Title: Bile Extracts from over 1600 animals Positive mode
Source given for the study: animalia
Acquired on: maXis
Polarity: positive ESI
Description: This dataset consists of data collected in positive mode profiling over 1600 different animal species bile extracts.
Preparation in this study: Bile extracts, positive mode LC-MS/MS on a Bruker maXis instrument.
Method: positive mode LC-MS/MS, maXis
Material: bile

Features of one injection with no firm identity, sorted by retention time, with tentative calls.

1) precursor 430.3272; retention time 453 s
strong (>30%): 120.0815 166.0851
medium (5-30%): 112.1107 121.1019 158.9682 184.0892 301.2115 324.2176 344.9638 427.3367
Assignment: Tentative composition C27H44NO3+. This scan alone may not settle the call. (p = 0.63).
Annotated peaks: 120.0815 C8H10N+ | 121.1019 C9H13+

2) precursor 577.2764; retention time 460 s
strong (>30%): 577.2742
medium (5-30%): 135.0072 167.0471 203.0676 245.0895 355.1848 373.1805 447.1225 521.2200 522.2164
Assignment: Ion formula C32H42NaO8+; adduct and structure open. This scan alone may not settle the call.

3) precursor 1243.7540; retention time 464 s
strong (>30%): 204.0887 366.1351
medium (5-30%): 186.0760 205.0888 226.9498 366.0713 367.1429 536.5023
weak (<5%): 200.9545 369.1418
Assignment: Tentative composition C60H111N2O24+. This scan alone may not settle the call. (p = 0.72).
Annotated peaks: 186.0760 C8H12NO4+ | 204.0887 C11H12N2O2+• | 366.1351 C21H20NO5+

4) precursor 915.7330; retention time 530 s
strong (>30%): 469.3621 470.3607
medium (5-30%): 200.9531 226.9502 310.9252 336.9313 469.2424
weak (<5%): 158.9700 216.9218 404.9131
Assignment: Tentative composition C58H100NaO6+. This scan alone may not settle the call.

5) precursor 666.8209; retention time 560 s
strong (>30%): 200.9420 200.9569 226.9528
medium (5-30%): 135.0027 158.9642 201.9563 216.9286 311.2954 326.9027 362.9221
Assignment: Likely inorganic or metal-containing ion. (p = 0.80)

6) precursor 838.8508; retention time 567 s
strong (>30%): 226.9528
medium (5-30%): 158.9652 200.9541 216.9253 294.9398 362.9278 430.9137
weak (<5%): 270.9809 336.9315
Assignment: Reads as salt cluster ion (C12H8O20F6Na11+). (p = 0.89)

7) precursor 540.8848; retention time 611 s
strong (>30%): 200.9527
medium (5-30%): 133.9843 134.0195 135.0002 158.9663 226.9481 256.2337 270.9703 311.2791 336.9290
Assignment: Likely inorganic or metal-containing ion. (p = 0.80)

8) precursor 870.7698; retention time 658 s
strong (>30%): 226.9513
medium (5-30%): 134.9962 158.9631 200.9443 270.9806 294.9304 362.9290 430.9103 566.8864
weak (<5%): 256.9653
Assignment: Reads as salt cluster ion (C9H16O25P2Na9K2+). (p = 0.59)

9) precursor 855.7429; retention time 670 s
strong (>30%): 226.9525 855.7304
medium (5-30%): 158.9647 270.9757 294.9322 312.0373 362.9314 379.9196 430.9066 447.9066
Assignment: Tentative composition C55H99O6+. Much of the strong signal is not assigned to this ion.

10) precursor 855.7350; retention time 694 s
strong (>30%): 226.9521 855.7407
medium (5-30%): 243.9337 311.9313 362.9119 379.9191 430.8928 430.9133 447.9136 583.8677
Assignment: Tentative composition C55H99O6+. This scan alone may not settle the call.
